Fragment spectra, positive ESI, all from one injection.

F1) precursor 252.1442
104.1068;100.0 C5H14NO+ / 105.1101;3.6 / 132.1019;21.6 C6H14NO2+ / 252.1440;98.1 C10H22NO6+ precursor
Assignment: C10H22NO6+; most likely C10H22NO6 as [M]+. No structure assigned. Confidence 0.80. Eluted at 0.8 min.
Chance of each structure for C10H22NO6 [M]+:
  C[N+](C)(C)CCOC(=O)C(O)C(O)C(O)CO (in silico) 0.20
  something else 0.80

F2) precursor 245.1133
170.0809;0.9 C8H12NO3+ (piece *C1=C(OC)C(=N)CC(O)(CO)C1) / 184.0839;0.8 / 186.0998;15.1 / 197.0918;1.4 C9H13N2O3+ / 199.1076;2.0 C9H15N2O3+ / 209.0918;3.7 C10H13N2O3+ / 227.1023;1.7 C10H15N2O4+ / 230.0895;18.8 C9H14N2O5+• / 245.1129;100.0 C10H17N2O5+ precursor
Assignment: Likely Palythine, COC1=C(NCC(=O)O)CC(O)(CO)CC1=N (C10H16N2O5, [M+H]+). Class: Carboxylic acids and derivatives. Confidence 0.79. Eluted at 0.8 min.
Chance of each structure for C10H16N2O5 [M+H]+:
  Palythine, COC1=C(NCC(=O)O)CC(O)(CO)CC1=N 0.79
  something else 0.21

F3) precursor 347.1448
136.0616;27.7 / 179.0812;1.7 / 182.0809;1.8 / 186.0997;8.5 / 200.1153;7.1 / 209.0918;4.5 C10H13N2O3+ / 226.1307;1.7 / 227.1024;8.9 C10H15N2O4+ / 230.0890;4.1 / 244.1058;4.2 / 244.1412;8.6 / 270.1204;3.2 / 279.0970;2.3 C13H15N2O5+ / 285.1436;1.8 / 288.0946;2.6 / 288.1309;11.1 C12H20N2O6+• / 301.1389;2.0 / 303.1182;56.0 C12H19N2O7+ / 304.1216;7.2 / 314.1103;4.3 / 332.1209;3.7 / 347.1441;100.0 C14H23N2O8+ precursor
Assignment: Likely Porphyra-334, COC1=C(NC(C(=O)O)C(C)O)CC(O)(CO)CC1=NCC(=O)O (C14H22N2O8, [M+H]+). Class: Carboxylic acids and derivatives. Confidence 0.71. Eluted at 0.8 min.
Chance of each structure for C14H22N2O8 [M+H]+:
  Porphyra-334, COC1=C(NC(C(=O)O)C(C)O)CC(O)(CO)CC1=NCC(=O)O 0.71
  something else 0.29

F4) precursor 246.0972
122.0599;2.5 C7H8NO+ / 124.0756;2.4 C7H10NO+ / 125.0597;1.6 C7H9O2+ / 136.0756;4.4 C8H10NO+ / 140.0705;2.6 C7H10NO2+ / 146.0811;6.5 C6H12NO3+ / 150.0549;1.7 C8H8NO2+ / 152.0705;16.8 C8H10NO2+ / 154.0861;7.1 C8H12NO2+ / 164.0705;2.4 C9H10NO2+ / 168.0654;5.0 C8H10NO3+ / 169.0733;2.6 / 170.0812;1.5 / 172.0603;5.9 C7H10NO4+ / 180.0654;1.8 C9H10NO3+ / 182.0810;10.4 C9H12NO3+ / 186.0758;1.8 C8H12NO4+ / 196.0604;2.1 C9H10NO4+ / 198.0760;7.5 C9H12NO4+ / 200.0915;39.2 C9H14NO4+ / 210.0758;13.9 C10H12NO4+ / 228.0865;5.2 C10H14NO5+ / 231.0735;4.5 C9H13NO6+• / 246.0968;100.0 C10H16NO6+ precursor
Assignment: [M+H]+ of C10H15NO6; best candidate, uncertain: Mycosporine glycine, COC1=C(NCC(=O)O)CC(O)(CO)CC1=O. Class: Carboxylic acids and derivatives. Confidence 0.53. Eluted at 0.8 min.
Chance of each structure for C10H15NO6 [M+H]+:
  Mycosporine glycine, COC1=C(NCC(=O)O)CC(O)(CO)CC1=O 0.53
  something else 0.47

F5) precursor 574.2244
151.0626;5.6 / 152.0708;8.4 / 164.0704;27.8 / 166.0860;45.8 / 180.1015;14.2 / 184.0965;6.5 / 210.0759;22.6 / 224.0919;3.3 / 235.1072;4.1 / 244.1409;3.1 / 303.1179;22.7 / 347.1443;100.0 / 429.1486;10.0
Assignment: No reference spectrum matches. Tentative formulas, best first: C24H36N3O13+, score 0.18. Low-mass fragments fit 166.0860 C9H12NO2+, 152.0708 C8H10NO2+. Eluted at 1.1 min.

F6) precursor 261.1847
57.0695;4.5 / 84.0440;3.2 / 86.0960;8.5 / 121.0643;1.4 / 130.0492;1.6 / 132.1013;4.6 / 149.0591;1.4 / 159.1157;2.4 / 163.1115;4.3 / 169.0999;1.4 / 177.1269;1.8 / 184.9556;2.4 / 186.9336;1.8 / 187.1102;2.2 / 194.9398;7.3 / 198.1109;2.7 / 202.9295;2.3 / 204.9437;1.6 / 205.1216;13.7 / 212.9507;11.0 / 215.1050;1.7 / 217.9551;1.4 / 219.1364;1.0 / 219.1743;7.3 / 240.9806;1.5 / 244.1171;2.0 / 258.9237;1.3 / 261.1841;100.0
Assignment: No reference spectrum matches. No formula scored well. Precursor loses C2H2O to 219.1743, C4H8 to 205.1216. Low-mass fragments fit 163.1115 C11H15O+, 121.0643 C8H9O+, 86.0960 C5H12N+, 57.0695 C4H9+. Possible markers: 86.0960 (leucine or isoleucine immonium). Eluted at 2.7 min.

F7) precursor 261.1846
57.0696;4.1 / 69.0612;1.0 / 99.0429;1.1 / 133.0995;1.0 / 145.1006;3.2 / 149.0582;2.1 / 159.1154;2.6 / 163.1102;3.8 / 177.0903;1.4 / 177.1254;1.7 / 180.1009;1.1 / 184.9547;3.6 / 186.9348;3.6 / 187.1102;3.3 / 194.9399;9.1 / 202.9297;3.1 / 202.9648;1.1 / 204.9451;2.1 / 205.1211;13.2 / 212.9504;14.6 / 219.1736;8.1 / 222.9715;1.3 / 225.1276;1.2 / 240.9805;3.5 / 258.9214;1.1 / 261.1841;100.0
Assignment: Best ion formula, uncertain: C17H25O2+. Eluted at 3.3 min.

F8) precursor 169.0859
67.0545;1.7 C5H7+ / 69.0338;1.4 C4H5O+ / 79.0544;1.5 C6H7+ / 81.0701;5.5 C6H9+ / 85.0284;2.7 C4H5O2+ / 85.0645;7.6 C5H9O+ / 95.0852;8.4 C7H11+ / 99.0441;2.9 C5H7O2+ / 109.0647;9.7 C7H9O+ / 109.1013;5.5 / 111.0440;2.9 C6H7O2+ / 113.0596;1.8 C6H9O2+ / 117.9719;1.8 / 122.8317;1.6 / 123.0803;13.1 C8H11O+ / 123.1165;12.5 / 127.0390;3.9 C6H7O3+ / 127.0757;4.2 C7H11O2+ / 137.9904;1.5 / 139.1122;3.7 / 141.0699;4.2 / 141.0910;2.7 C8H13O2+ / 142.1646;1.9 / 151.0743;5.7 C9H11O2+ / 151.1118;6.8 / 154.0628;3.2 C8H10O3+• / 166.0401;1.6 / 169.0862;100.0 C9H13O3+ precursor
Assignment: C9H13O3+; most likely C9H12O3 as [M+H]+. No structure assigned. Confidence 0.89. Eluted at 4.2 min.
Chance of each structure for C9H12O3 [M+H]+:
  Epoxyoxophorone, CC1(C)CC(=O)C2OC2(C)C1=O 0.20
  something else 0.80

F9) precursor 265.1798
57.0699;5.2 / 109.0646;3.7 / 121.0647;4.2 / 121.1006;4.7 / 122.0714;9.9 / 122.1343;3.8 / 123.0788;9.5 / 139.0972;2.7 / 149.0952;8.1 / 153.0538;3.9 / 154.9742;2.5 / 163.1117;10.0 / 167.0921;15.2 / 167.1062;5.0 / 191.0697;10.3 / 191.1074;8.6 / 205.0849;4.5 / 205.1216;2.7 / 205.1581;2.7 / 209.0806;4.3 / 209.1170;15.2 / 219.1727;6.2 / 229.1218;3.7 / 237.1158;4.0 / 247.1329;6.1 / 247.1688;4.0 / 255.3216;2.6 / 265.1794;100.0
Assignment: The ion is C16H25O3+. Eluted at 4.2 min.

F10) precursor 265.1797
57.0700;7.6 C4H9+ / 119.0858;2.9 C9H11+ / 121.1012;5.0 C9H13+ / 122.0710;14.6 / 123.0788;7.3 / 125.0966;4.7 C8H13O+ / 133.1006;5.6 C10H13+ / 135.1168;3.2 C10H15+ / 139.0971;3.2 / 149.0232;4.0 / 149.0959;9.1 C10H13O+ / 153.0548;4.9 C8H9O3+ / 163.1115;8.3 C11H15O+ / 167.0926;22.7 / 167.1057;4.6 C10H15O2+ / 191.0703;14.6 / 191.1065;13.3 C12H15O2+ / 195.1015;4.2 C11H15O3+ / 205.1218;5.5 C13H17O2+ / 205.1586;4.3 C14H21O+ / 209.0806;6.3 / 209.1163;13.3 C12H17O3+ / 219.1748;5.8 C15H23O+ / 220.0899;4.8 / 239.8964;2.9 / 247.1326;6.7 / 247.1689;7.8 C16H23O2+ / 265.1790;100.0 C16H25O3+ precursor
Assignment: The ion is C16H25O3+. Confidence 0.98. Eluted at 4.8 min.

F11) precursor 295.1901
57.0703;7.6 C4H9+ / 83.0494;3.1 / 83.0853;9.1 C6H11+ / 85.0281;47.3 C4H5O2+ / 101.0230;35.3 C4H5O3+ / 119.0341;3.7 / 119.0850;3.9 / 121.1010;6.7 C9H13+ / 133.1009;8.4 C10H13+ / 137.0596;5.9 C8H9O2+ / 137.0953;3.6 / 139.1116;27.5 C9H15O+ / 147.1169;3.4 / 161.0958;12.3 C11H13O+ / 165.0544;13.1 C9H9O3+ / 175.1115;35.6 C12H15O+ / 179.1062;12.5 C11H15O2+ / 193.1220;49.8 C12H17O2+ / 195.1751;3.0 / 203.1061;17.9 / 221.1169;100.0 C13H17O3+ / 239.1275;24.9 C13H19O4+ / 249.1843;6.6 C16H25O2+ / 277.1803;4.8 / 295.1880;4.5 C17H27O4+ precursor
Assignment: C17H27O4+; most likely C17H26O4 as [M+H]+. No structure assigned. Confidence 0.87. Eluted at 4.9 min.

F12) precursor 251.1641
57.0703;8.8 C4H9+ / 122.0714;3.3 / 139.0388;12.4 C7H7O3+ / 195.1013;100.0 C11H15O3+ / 223.1556;3.4 / 251.1642;73.6 C15H23O3+ precursor
Assignment: [M+H]+ of C15H22O3; a weak lead is 3,5-Di-Tert-Butyl-4-Hydroxybenzoic Acid, CC(C)(C)c1cc(C(=O)O)cc(C(C)(C)C)c1O or something close to it. Class: Benzene and substituted derivatives. Confidence 0.56. Eluted at 5.1 min.
Chance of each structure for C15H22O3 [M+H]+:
  3,5-Di-Tert-Butyl-4-Hydroxybenzoic Acid, CC(C)(C)c1cc(C(=O)O)cc(C(C)(C)C)c1O 0.28
  something else 0.72

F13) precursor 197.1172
77.9885;4.1 / 81.0699;4.8 C6H9+ / 89.0574;4.2 / 93.0698;4.5 C7H9+ / 102.8683;4.0 / 107.0854;21.2 C8H11+ / 107.8574;3.7 / 109.0652;6.5 C7H9O+ / 109.1011;5.8 C8H13+ / 113.0602;8.3 C6H9O2+ / 119.0849;7.5 C9H11+ / 126.1104;4.5 / 133.1008;26.3 C10H13+ / 135.1167;46.9 C10H15+ / 137.0599;9.4 C8H9O2+ / 137.0965;12.4 C9H13O+ / 138.0663;36.5 C8H10O2+• / 151.1117;16.6 C10H15O+ / 160.9124;4.1 / 161.0963;28.6 C11H13O+ / 179.0706;4.6 / 179.0846;5.7 / 179.1062;100.0 C11H15O2+ / 187.0545;4.8 / 197.1175;87.0 C11H17O3+ precursor
Assignment: [M+H]+ of C11H16O3; probably Loliolide, CC1(C)CC(O)CC2(C)OC(=O)C=C12 or a near isomer. Class: Benzofurans. Confidence 0.82. Eluted at 5.2 min.
Chance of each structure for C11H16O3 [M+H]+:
  Loliolide, CC1(C)CC(O)CC2(C)OC(=O)C=C12 0.43
  something else 0.57

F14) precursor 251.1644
57.0696;8.4 C4H9+ / 122.0708;3.1 / 139.0390;12.9 C7H7O3+ / 195.1014;100.0 C11H15O3+ / 223.1555;4.9 / 251.1642;69.3 C15H23O3+ precursor
Assignment: [M+H]+ of C15H22O3; a weak lead is 3,5-Di-Tert-Butyl-4-Hydroxybenzoic Acid, CC(C)(C)c1cc(C(=O)O)cc(C(C)(C)C)c1O or something close to it. Class: Benzene and substituted derivatives. Confidence 0.56. Eluted at 5.7 min.
Chance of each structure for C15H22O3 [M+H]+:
  3,5-Di-Tert-Butyl-4-Hydroxybenzoic Acid, CC(C)(C)c1cc(C(=O)O)cc(C(C)(C)C)c1O 0.28
  something else 0.72

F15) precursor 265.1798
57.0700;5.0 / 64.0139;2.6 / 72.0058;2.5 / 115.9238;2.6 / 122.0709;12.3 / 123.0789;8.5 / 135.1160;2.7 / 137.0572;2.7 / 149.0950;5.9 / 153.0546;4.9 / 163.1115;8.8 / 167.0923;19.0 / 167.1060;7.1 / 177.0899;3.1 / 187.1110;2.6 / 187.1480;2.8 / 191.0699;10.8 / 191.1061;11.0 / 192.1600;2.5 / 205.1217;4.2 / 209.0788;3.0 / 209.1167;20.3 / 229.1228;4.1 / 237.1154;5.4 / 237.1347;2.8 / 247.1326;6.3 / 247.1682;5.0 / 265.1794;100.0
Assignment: The ion is C16H25O3+. Eluted at 5.8 min.

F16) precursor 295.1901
57.0695;7.9 C4H9+ / 83.0851;9.1 C6H11+ / 85.0280;44.7 C4H5O2+ / 101.0229;38.5 C4H5O3+ / 119.0337;5.1 C4H7O4+ / 119.0848;3.4 / 121.1007;7.5 C9H13+ / 133.1008;10.3 C10H13+ / 137.0596;5.3 C8H9O2+ / 137.0953;3.3 / 139.1115;28.4 C9H15O+ / 147.1158;3.0 / 161.0957;11.6 C11H13O+ / 165.0543;13.2 C9H9O3+ / 175.1114;35.5 C12H15O+ / 179.1060;10.4 C11H15O2+ / 193.1219;44.6 C12H17O2+ / 195.1732;4.3 C13H23O+ / 203.1060;16.1 / 221.1167;100.0 C13H17O3+ / 239.1274;20.9 C13H19O4+ / 249.1851;5.7 C16H25O2+ / 295.1860;3.8
Assignment: C17H27O4+; most likely C17H26O4 as [M+H]+. No structure assigned. Confidence 0.88. Eluted at 6.1 min.

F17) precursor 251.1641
57.0696;10.3 C4H9+ / 122.0708;3.3 / 139.0385;10.8 C7H7O3+ / 177.0907;3.4 / 195.1013;100.0 C11H15O3+ / 223.1549;3.9 / 251.1639;76.4 C15H23O3+ precursor
Assignment: [M+H]+ of C15H22O3; a weak lead is 3,5-Di-Tert-Butyl-4-Hydroxybenzoic Acid, CC(C)(C)c1cc(C(=O)O)cc(C(C)(C)C)c1O or something close to it. Class: Benzene and substituted derivatives. Confidence 0.56. Eluted at 6.2 min.
Chance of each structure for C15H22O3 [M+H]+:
  3,5-Di-Tert-Butyl-4-Hydroxybenzoic Acid, CC(C)(C)c1cc(C(=O)O)cc(C(C)(C)C)c1O 0.28
  something else 0.72

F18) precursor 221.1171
85.0285;9.0 C4H5O2+ / 105.0701;3.3 C8H9+ / 110.0947;3.4 / 122.0717;3.0 / 123.0797;3.6 C8H11O+ / 127.1179;3.1 / 133.1008;7.7 C10H13+ / 135.1167;3.0 C10H15+ / 137.0592;14.3 C8H9O2+ / 147.0816;4.1 / 147.1169;6.1 C11H15+ / 151.1120;4.8 C10H15O+ / 161.0603;7.2 C10H9O2+ / 161.0962;23.0 C11H13O+ / 163.0390;5.8 C9H7O3+ / 163.1005;3.0 / 163.1116;3.7 C11H15O+ / 165.0544;34.4 C9H9O3+ / 165.0916;3.4 C10H13O2+ / 175.0754;5.3 C11H11O2+ / 175.1120;27.8 C12H15O+ / 179.1070;15.1 C11H15O2+ / 193.1220;19.5 C12H17O2+ / 194.2278;3.4 / 203.0702;6.0 / 203.1062;13.3 C13H15O2+ / 205.8605;3.0 / 221.1175;100.0 C13H17O3+ precursor
Assignment: C13H17O3+; most likely C13H16O3 as [M+H]+. No structure assigned. Confidence 0.72. Eluted at 6.4 min.

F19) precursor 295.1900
57.0703;5.5 C4H9+ / 83.0492;3.8 / 83.0851;8.0 C6H11+ / 85.0280;49.3 C4H5O2+ / 101.0229;37.8 C4H5O3+ / 119.0332;4.8 C4H7O4+ / 119.0856;4.2 C9H11+ / 121.1010;6.8 C9H13+ / 133.1007;11.9 C10H13+ / 137.0592;5.6 C8H9O2+ / 137.0958;4.6 C9H13O+ / 139.1115;27.8 C9H15O+ / 147.1175;3.8 / 161.0957;12.8 C11H13O+ / 165.0545;15.9 C9H9O3+ / 175.1113;36.1 C12H15O+ / 179.1064;13.1 C11H15O2+ / 183.0654;3.3 / 193.1220;44.1 C12H17O2+ / 203.1064;17.0 / 221.1167;100.0 C13H17O3+ / 239.1271;26.9 C13H19O4+ / 249.1856;7.5 / 277.1810;3.5 / 295.1907;3.3 C17H27O4+ precursor
Assignment: C17H27O4+; most likely C17H26O4 as [M+H]+. No structure assigned. Confidence 0.87. Eluted at 6.9 min.

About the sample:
Acquired on: LTQ Orbitrap Elite
Run type: blank
Study: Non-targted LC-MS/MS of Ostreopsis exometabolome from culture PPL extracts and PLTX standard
Tags: Ostreopsis, DOM, exometabolome
